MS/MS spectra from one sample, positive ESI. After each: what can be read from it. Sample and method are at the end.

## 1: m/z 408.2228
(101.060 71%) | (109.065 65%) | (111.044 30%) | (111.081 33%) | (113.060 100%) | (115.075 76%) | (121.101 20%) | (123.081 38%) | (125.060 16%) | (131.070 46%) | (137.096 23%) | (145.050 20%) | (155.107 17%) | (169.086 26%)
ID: Likely formula C18H30O9 ([M+NH4]+, ion C18H34NO9+). RT 4.6 min.
Peaks:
- 101.060 C5H9O2+
- 109.065 C7H9O+
- 111.044 C6H7O2+
- 111.081 C7H11O+
- 113.060 C6H9O2+
- 115.075 C6H11O2+
- 121.101 C9H13+
- 123.081 C8H11O+
- 125.060 C7H9O2+
- 131.070 C6H11O3+
- 137.096 C9H13O+
- 145.050 C6H9O4+
- 155.107 C9H15O2+
- 169.086 C9H13O3+

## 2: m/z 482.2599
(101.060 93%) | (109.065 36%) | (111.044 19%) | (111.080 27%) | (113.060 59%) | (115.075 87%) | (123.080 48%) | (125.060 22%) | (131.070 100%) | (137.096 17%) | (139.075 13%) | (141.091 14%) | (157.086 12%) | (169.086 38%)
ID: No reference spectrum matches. Ranked ion formulas (unconfirmed): C21H40NO11+ 0.85. Top candidate: [M+NH4]+ of C21H36O11. Assuming C21H40NO11+: main product ions: 169.086 C9H13O3+, 157.086 C8H13O3+, 141.091 C8H13O2+, 139.075 C8H11O2+, 137.096 C9H13O+, 131.070 C6H11O3+, 125.060 C7H9O2+, 123.080 C8H11O+, 115.075 C6H11O2+, 113.060 C6H9O2+, 111.080 C7H11O+, 111.044 C6H7O2+, 109.065 C7H9O+, 101.060 C5H9O2+. RT 4.9 min.

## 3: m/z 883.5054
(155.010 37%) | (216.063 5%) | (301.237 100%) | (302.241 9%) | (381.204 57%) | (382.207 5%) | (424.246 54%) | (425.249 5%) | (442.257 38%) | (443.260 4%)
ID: Tentative composition C38H81N2O16P2+. Class: Glycerophospholipids. This ion alone may not settle the call. RT 5.9 min.
Peaks:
- 155.010 C3H8O5P+
- 216.063 C5H15NO6P+
- 301.237 C17H33O4+
- 381.204 C17H34O7P+
- 424.246 C19H39NO7P+
- 442.257 C19H41NO8P+

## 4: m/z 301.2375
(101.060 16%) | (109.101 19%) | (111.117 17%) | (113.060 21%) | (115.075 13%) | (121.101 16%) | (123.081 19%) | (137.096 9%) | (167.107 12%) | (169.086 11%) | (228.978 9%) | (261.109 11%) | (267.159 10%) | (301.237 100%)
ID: Tentative composition C17H33O4+. RT 6.0 min.
Peaks:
- 101.060 C5H9O2+
- 109.101 C8H13+
- 111.117 C8H15+
- 113.060 C6H9O2+
- 115.075 C6H11O2+
- 121.101 C9H13+
- 123.081 C8H11O+
- 137.096 C9H13O+
- 301.237 C17H33O4+ (precursor)

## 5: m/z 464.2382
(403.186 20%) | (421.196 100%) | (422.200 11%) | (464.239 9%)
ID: Tentatively the lipid LPE 14:0;O (C19H40NO8P, [M+Na]+). This ion alone may not settle the call. RT 6.0 min.
Peaks:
- 403.186 C17H33NaO7P+
- 421.196 C17H35NaO8P+
- 464.239 C19H40NNaO8P+ (precursor)

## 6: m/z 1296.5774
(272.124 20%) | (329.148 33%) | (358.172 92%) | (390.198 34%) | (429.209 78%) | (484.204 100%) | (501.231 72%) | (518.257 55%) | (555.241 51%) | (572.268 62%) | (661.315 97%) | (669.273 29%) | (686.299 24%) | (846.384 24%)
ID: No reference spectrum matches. No formula scored well. RT 6.0 min.

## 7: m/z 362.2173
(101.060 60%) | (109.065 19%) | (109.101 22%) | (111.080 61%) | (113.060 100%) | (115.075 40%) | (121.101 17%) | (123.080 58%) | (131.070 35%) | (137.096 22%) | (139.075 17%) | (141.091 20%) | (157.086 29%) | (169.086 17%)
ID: Likely formula C17H28O7 ([M+NH4]+, ion C17H32NO7+). RT 6.1 min.
Peaks:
- 101.060 C5H9O2+
- 109.065 C7H9O+
- 109.101 C8H13+
- 111.080 C7H11O+
- 113.060 C6H9O2+
- 115.075 C6H11O2+
- 121.101 C9H13+
- 123.080 C8H11O+
- 131.070 C6H11O3+
- 137.096 C9H13O+
- 139.075 C8H11O2+
- 141.091 C8H13O2+
- 157.086 C8H13O3+
- 169.086 C9H13O3+

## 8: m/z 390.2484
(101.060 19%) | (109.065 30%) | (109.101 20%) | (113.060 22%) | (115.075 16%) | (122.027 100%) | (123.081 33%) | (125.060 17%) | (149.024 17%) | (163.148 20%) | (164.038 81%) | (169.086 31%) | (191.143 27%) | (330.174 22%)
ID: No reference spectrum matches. No formula scored well. Small ions: 169.086 C9H13O3+, 163.148 C12H19+, 125.060 C7H9O2+, 123.081 C8H11O+, 115.075 C6H11O2+, 113.060 C6H9O2+, 109.101 C8H13+, 109.065 C7H9O+, 101.060 C5H9O2+. RT 6.2 min.

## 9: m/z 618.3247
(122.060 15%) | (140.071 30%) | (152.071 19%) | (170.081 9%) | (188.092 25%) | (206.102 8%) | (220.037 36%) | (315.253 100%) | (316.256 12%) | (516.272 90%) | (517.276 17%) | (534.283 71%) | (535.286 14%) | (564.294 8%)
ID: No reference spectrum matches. Ranked ion formulas (unconfirmed): C26H53NO13P+ 0.29; C31H49NNaO10+ 0.20. Small ions: 170.081 C8H12NO3+, 152.071 C8H10NO2+, 140.071 C7H10NO2+, 122.060 C7H8NO+. RT 6.2 min.

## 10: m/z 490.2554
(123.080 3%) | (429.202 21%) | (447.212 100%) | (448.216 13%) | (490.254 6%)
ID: Likely the lipid PE 16:0 (C21H42NO8P, [M+Na]+). RT 6.2 min.
Peaks:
- 429.202 C19H35NaO7P+
- 447.212 C19H37NaO8P+
- 490.254 C21H42NNaO8P+ (precursor)

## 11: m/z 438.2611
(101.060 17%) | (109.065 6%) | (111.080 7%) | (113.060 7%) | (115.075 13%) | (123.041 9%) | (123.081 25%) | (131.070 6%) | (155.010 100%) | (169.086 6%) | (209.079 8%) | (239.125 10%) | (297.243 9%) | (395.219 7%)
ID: Tentative composition C20H41NO7P+. This ion alone may not settle the call. RT 6.3 min.
Peaks:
- 101.060 C5H9O2+
- 109.065 C7H9O+
- 111.080 C7H11O+
- 113.060 C6H9O2+
- 115.075 C6H11O2+
- 123.081 C8H11O+
- 131.070 C6H11O3+
- 155.010 C3H8O5P+
- 169.086 C9H13O3+
- 297.243 C18H33O3+
- 395.219 C18H36O7P+

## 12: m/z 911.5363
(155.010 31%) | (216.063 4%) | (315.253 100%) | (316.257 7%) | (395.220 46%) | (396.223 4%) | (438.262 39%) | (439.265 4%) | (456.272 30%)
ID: Tentative composition C40H85N2O16P2+. Class: Glycerophospholipids. RT 6.3 min.
Peaks:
- 155.010 C3H8O5P+
- 315.253 C18H35O4+
- 395.220 C18H36O7P+
- 438.262 C20H41NO7P+
- 456.272 C20H43NO8P+

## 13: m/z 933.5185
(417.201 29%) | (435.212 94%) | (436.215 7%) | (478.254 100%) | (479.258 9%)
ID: Tentative composition C40H84N2NaO16P2+. This ion alone may not settle the call. RT 6.3 min.

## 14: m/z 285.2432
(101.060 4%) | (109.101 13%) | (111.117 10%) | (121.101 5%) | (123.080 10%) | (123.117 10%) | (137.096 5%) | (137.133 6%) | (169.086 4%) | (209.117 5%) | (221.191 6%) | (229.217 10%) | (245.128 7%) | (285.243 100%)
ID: Tentative composition C17H33O3+. RT 6.3 min.
Peaks:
- 101.060 C5H9O2+
- 109.101 C8H13+
- 111.117 C8H15+
- 121.101 C9H13+
- 123.080 C8H11O+
- 123.117 C9H15+
- 137.096 C9H13O+
- 137.133 C10H17+
- 221.191 C15H25O+
- 229.217 C14H29O2+
- 285.243 C17H33O3+ (precursor)

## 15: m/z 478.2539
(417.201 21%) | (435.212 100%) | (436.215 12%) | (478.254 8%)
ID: Tentatively the lipid LPE 15:0;O (C20H42NO8P, [M+Na]+). RT 6.3 min.
Peaks:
- 417.201 C18H35NaO7P+
- 435.212 C18H37NaO8P+
- 478.254 C20H42NNaO8P+ (precursor)

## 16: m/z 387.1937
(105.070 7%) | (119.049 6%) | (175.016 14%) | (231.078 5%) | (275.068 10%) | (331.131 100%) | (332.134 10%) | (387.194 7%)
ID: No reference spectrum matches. Ranked ion formulas (unconfirmed): C19H32O6P+ 0.13. Precursor loses C4H8 to 331.131. Small ions: 105.070 C8H9+. RT 6.4 min.

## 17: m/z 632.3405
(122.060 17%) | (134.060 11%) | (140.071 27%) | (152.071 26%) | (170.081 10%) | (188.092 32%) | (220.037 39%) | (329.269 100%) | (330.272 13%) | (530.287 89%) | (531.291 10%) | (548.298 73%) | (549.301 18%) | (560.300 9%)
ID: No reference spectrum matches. No formula scored well. Small ions: 170.081 C8H12NO3+, 152.071 C8H10NO2+, 140.071 C7H10NO2+, 122.060 C7H8NO+. RT 6.5 min.

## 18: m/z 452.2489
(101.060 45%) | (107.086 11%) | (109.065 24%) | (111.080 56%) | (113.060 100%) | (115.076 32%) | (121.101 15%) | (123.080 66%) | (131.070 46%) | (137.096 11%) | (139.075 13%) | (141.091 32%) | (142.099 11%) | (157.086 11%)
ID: Tentative composition C20H38NO10+. RT 6.6 min.
Peaks:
- 101.060 C5H9O2+
- 107.086 C8H11+
- 109.065 C7H9O+
- 111.080 C7H11O+
- 113.060 C6H9O2+
- 115.076 C6H11O2+
- 121.101 C9H13+
- 123.080 C8H11O+
- 131.070 C6H11O3+
- 137.096 C9H13O+
- 139.075 C8H11O2+
- 141.091 C8H13O2+
- 157.086 C8H13O3+

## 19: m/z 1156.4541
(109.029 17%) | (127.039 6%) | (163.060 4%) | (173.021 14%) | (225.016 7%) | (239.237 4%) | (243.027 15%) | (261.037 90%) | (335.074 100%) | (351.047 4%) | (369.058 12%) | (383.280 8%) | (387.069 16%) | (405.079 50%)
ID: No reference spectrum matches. No formula scored well. Small ions: 127.039 C6H7O3+, 109.029 C6H5O2+. RT 6.6 min.

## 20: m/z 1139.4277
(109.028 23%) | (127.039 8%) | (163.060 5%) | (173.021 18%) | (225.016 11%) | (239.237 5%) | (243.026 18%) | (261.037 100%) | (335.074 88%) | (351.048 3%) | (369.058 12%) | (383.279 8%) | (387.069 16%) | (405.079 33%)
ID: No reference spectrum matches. No formula scored well. Small ions: 163.060 C6H11O5+, 127.039 C6H7O3+, 109.028 C6H5O2+. RT 6.7 min.

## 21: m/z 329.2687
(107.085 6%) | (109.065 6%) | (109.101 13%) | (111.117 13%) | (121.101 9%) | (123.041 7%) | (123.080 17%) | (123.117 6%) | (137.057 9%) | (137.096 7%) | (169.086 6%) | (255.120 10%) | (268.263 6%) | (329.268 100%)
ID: Tentative composition C19H37O4+. RT 6.7 min.
Peaks:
- 107.085 C8H11+
- 109.065 C7H9O+
- 109.101 C8H13+
- 111.117 C8H15+
- 121.101 C9H13+
- 123.080 C8H11O+
- 123.117 C9H15+
- 137.096 C9H13O+
- 169.086 C9H13O3+
- 329.268 C19H37O4+ (precursor)

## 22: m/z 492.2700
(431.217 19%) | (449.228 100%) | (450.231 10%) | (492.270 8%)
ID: Tentatively the lipid LPE 16:0;O (C21H44NO8P, [M+Na]+). RT 6.8 min.
Peaks:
- 431.217 C19H37NaO7P+
- 449.228 C19H39NaO8P+
- 492.270 C21H44NNaO8P+ (precursor)

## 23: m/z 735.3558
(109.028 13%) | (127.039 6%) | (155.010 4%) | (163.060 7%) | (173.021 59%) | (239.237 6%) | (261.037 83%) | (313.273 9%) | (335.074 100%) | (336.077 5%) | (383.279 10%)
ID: [M+H]+ of C31H59O17P; a weak lead is LPIM1(16:0/0:0), CCCCCCCCCCCCCCCC(=O)OCC(O)COP(=O)(O)OC1C(O)C(O)C(O)C(O)C1OC1OC(CO)C(O)C(O)C1O or something close to it. RT 6.8 min.
Structure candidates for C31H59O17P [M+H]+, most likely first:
- 0.52 LPIM1(16:0/0:0), CCCCCCCCCCCCCCCC(=O)OCC(O)COP(=O)(O)OC1C(O)C(O)C(O)C(O)C1OC1OC(CO)C(O)C(O)C1O
- 0.48 other
Peaks:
- 109.028 C6H5O2+
- 127.039 C6H7O3+
- 155.010 C3H8O5P+
- 163.060 C6H11O5+
- 173.021 C3H10O6P+
- 239.237 C16H31O+
- 261.037 C6H14O9P+
- 313.273 C19H37O3+
- 335.074 C9H20O11P+
- 383.279 C22H39O5+

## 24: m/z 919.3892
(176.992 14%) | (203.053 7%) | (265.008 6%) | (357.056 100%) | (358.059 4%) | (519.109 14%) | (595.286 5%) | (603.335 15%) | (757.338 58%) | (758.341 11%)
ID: Tentative composition C37H69NaO22P+. RT 6.8 min.
Structure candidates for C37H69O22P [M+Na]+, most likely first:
- 0.25 LPIM2(16:0/0:0), CCCCCCCCCCCCCCCC(=O)OCC(O)COP(=O)(O)OC1C(OC2OC(CO)C(O)C(O)C2O)C(O)C(O)C(O)C1OC1OC(CO)C(O)C(O)C1O
- 0.75 other
Peaks:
- 176.992 C3H7NaO5P+
- 203.053 C6H12NaO6+
- 265.008 C6H11NaO8P+
- 519.109 C15H29NaO16P+
- 595.286 C25H49NaO12P+
- 603.335 C28H52NaO12+
- 757.338 C31H59NaO17P+

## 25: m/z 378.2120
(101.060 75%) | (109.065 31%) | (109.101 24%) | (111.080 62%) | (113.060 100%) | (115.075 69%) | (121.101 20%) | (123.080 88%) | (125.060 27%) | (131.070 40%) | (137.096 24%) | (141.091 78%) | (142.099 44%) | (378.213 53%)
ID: Tentative composition C17H32NO8+. RT 6.8 min.
Peaks:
- 101.060 C5H9O2+
- 109.065 C7H9O+
- 109.101 C8H13+
- 111.080 C7H11O+
- 113.060 C6H9O2+
- 115.075 C6H11O2+
- 121.101 C9H13+
- 123.080 C8H11O+
- 125.060 C7H9O2+
- 131.070 C6H11O3+
- 137.096 C9H13O+
- 141.091 C8H13O2+
- 378.213 C17H32NO8+ (precursor)

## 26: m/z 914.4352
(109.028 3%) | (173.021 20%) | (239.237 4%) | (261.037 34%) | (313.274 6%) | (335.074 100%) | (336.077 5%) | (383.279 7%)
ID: Tentative composition C37H73NO22P+. RT 6.8 min.
Structure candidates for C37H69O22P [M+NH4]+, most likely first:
- 0.19 LPIM2(16:0/0:0), CCCCCCCCCCCCCCCC(=O)OCC(O)COP(=O)(O)OC1C(OC2OC(CO)C(O)C(O)C2O)C(O)C(O)C(O)C1OC1OC(CO)C(O)C(O)C1O
- 0.81 other
Peaks:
- 173.021 C3H10O6P+
- 261.037 C6H14O9P+
- 313.274 C19H37O3+
- 335.074 C9H20O11P+
- 383.279 C22H39O5+

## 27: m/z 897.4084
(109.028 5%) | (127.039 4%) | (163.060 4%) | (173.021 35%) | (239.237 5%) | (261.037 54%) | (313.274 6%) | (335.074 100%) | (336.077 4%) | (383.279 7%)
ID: Tentative composition C37H70O22P+. RT 6.9 min.
Structure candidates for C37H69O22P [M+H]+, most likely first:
- 0.37 LPIM2(16:0/0:0), CCCCCCCCCCCCCCCC(=O)OCC(O)COP(=O)(O)OC1C(OC2OC(CO)C(O)C(O)C2O)C(O)C(O)C(O)C1OC1OC(CO)C(O)C(O)C1O
- 0.63 other
Peaks:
- 109.028 C6H5O2+
- 163.060 C6H11O5+
- 173.021 C3H10O6P+
- 239.237 C16H31O+
- 261.037 C6H14O9P+
- 313.274 C19H37O3+
- 335.074 C9H20O11P+
- 383.279 C22H39O5+

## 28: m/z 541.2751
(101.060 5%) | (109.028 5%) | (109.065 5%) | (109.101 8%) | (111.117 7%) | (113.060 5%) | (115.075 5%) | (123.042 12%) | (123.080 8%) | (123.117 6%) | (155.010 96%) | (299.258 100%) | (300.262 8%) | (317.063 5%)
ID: Tentative composition C24H46O11P+. This ion alone may not settle the call. RT 6.9 min.
Peaks:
- 101.060 C5H9O2+
- 109.028 C6H5O2+
- 109.065 C7H9O+
- 109.101 C8H13+
- 111.117 C8H15+
- 113.060 C6H9O2+
- 115.075 C6H11O2+
- 123.080 C8H11O+
- 123.117 C9H15+
- 155.010 C3H8O5P+
- 299.258 C18H35O3+
- 317.063 C9H18O10P+

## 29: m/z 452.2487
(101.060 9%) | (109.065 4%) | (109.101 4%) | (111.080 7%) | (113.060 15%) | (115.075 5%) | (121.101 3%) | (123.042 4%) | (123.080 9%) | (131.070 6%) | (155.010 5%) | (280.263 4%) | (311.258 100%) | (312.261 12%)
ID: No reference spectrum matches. Ranked ion formulas (unconfirmed): C20H38NO10+ 0.61. Top candidate: [M+NH4]+ of C20H34O10. Assuming C20H38NO10+: main product ions: 311.258 C19H35O3+, 131.070 C6H11O3+, 123.080 C8H11O+, 115.075 C6H11O2+, 113.060 C6H9O2+, 111.080 C7H11O+, 101.060 C5H9O2+. RT 6.9 min.

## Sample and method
Sample origin: Streptomyces sp.
Mass spectrometer: Q Exactive
Sample: medium: ISP-2 agar; material: culture extract; method: C18 reversed phase, positive mode DDA, Q Exactive; extract: methanol; time: 14 days
Data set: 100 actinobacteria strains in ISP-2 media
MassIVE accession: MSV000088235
